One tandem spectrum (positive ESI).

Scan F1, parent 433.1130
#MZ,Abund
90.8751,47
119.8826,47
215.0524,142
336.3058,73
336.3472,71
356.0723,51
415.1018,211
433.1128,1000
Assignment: Tentative composition C21H21O10+. tR 1.9 min.

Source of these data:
Species: Aeonium
Instrument: Orbitrap Fusion
Setting: botanical garden, adult live plants
Material: leaf
Title: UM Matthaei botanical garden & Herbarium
